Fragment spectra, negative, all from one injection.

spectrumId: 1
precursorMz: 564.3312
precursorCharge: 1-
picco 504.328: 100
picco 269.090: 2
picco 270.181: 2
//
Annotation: Tentative composition C27H51NO9P-. This scan alone may not settle the call. Eluted at 81.7 min. CE 35.

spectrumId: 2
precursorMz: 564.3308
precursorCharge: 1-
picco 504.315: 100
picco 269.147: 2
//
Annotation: Tentative composition C27H51NO9P-. This scan alone may not settle the call. Eluted at 81.8 min. CE 35.

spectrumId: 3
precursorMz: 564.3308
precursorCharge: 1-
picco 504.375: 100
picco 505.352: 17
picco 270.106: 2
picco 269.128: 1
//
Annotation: Tentative composition C27H51NO9P-. This scan alone may not settle the call. Some main peaks are unassigned, so the spectrum may be mixed. Eluted at 81.8 min. CE 35.

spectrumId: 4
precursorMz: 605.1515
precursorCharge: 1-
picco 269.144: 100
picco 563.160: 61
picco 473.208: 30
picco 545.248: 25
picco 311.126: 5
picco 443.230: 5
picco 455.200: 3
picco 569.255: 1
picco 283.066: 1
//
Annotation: Tentative composition C28H29O15-. This scan alone may not settle the call. Some main peaks are unassigned, so the spectrum may be mixed. Eluted at 81.8 min. CE 35.

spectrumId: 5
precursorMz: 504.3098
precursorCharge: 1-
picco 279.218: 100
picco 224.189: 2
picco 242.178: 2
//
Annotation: Tentative composition C25H47NO7P-. This ion alone may not settle the call. Eluted at 81.9 min. CE 35.

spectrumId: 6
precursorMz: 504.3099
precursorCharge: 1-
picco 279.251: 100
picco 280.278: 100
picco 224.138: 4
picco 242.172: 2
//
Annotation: Ion formula C25H47NO7P-; adduct and structure open. This ion alone may not settle the call. Eluted at 82.0 min. CE 35.

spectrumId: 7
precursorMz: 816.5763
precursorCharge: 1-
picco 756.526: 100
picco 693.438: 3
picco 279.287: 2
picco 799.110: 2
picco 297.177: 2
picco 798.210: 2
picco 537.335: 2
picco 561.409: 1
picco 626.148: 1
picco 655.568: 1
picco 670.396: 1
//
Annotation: Tentative composition C44H83NO10P-. Eluted at 82.1 min. CE 35.

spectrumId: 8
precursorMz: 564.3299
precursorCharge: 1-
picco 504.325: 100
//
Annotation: Tentative composition C27H51NO9P-. This ion alone may not settle the call. Eluted at 82.2 min. CE 35.

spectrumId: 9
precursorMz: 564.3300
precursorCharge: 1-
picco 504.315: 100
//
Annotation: Tentative composition C27H51NO9P-. This ion alone may not settle the call. Eluted at 82.2 min. CE 35.

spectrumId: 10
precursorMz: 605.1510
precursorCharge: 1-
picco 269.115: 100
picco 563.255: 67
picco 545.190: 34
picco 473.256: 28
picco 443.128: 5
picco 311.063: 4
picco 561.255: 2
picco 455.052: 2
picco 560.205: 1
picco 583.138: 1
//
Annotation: Ion formula C28H29O15-; adduct and structure open. This scan alone may not settle the call. Some main peaks are unassigned, so the spectrum may be mixed. Eluted at 82.2 min. CE 35.

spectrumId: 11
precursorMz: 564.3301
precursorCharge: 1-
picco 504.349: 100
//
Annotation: Tentative composition C27H51NO9P-. This ion alone may not settle the call. Eluted at 82.3 min. CE 35.

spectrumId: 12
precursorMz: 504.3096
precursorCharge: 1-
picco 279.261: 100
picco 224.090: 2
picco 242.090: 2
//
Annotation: Tentative composition C25H47NO7P-. This scan alone may not settle the call. Eluted at 82.3 min. CE 35.

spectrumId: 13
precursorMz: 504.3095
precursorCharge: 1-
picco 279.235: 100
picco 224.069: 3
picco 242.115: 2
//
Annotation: Tentative composition C25H47NO7P-. This scan alone may not settle the call. Eluted at 82.3 min. CE 35.

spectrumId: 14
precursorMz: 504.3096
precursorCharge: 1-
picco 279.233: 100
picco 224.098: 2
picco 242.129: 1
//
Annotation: Tentative composition C25H47NO7P-. This scan alone may not settle the call. (p = 0.79). Eluted at 82.4 min. CE 35.
Candidates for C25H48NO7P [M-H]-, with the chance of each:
  CCCCCC=CCC=CCCCCCCCC(=O)OC(CO)COP(=O)(O)OCCN(C)C, p=11%
  none of these, p=89%

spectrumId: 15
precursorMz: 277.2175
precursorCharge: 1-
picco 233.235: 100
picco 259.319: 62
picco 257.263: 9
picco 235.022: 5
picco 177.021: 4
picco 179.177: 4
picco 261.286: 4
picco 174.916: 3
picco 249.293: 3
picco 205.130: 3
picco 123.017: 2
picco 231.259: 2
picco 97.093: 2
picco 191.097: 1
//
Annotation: Tentative composition C18H29O2-. This scan alone may not settle the call. Some main peaks are unassigned, so the spectrum may be mixed. Eluted at 82.4 min. CE 35.

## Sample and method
Listed for the study as a whole: Petroselinum crispum, blank sample
Instrument: LTQ-FT (Thermo Fisher Scientific)
Sample metadata: organism: Petroselinum crispum; treatment: greenhouse grown, 34S labeled; tissue: shoot; cultivar: Paramount
Study: LC-MS analysis of parsley
Repository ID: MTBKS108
